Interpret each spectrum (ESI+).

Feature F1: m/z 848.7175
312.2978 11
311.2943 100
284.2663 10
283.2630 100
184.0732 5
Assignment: [M+NH4]+ of C48H94O10; probably CCCCCCCCCCCCCCCCCC(=O)OCCOCCOCCOCCOCCOCCOCCOC(=O)CCCCCCCCCCCCCCC or a near isomer. Likely class: Glycerolipids. Confidence 0.75. RT 3628 s.
Candidates for C48H94O10 [M+NH4]+, with the chance of each: CCCCCCCCCCCCCCCCCC(=O)OCCOCCOCCOCCOCCOCCOCCOC(=O)CCCCCCCCCCCCCCC (0.75); not listed (0.25)
Peak assignments: 311.2943 C20H39O2+; 283.2630 C18H35O2+

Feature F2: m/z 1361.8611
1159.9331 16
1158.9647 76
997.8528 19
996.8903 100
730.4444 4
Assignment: Tentatively CCCCCCCCCCCCCC=CC(O)C(COC1OC(CO)C(OC2OC(CO)C(OC3OC(CO)C(O)C(O)C3NC(C)=O)C(OC3OC(CO)C(O)C(O)C3O)C2O)C(O)C1O)NC(=O)CCCCCCCCCCCCCCCCCCCCCCC or a related isomer (C68H126N2O23, [M+Na]+). A better scan would help confirm this. Confidence 0.51. RT 3625 s.

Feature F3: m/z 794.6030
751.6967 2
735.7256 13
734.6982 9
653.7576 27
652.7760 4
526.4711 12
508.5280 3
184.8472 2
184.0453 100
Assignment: Ion formula probably C46H85NO7P+. RT 3608 s.

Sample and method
Organism or sample type: Papio anubis
MS platform: LTQ Orbitrap Velos (Thermo Scientific)
Study design: Study of how moderate maternal nutrient restriction causing intrauterine growth restriction affects fetal baboon cardiac tissue. Lipidomics of fetal heart tissue was done, with fetuses from control-fed or 70% diet-restricted mothers.
Run details: material: fetal cardiac tissue
Project: MetaboLights MTBLS426 - GNPS Sexual dimorphism in the fetal cardiac response to maternal nutrient restriction.
Tags: Papio anubis
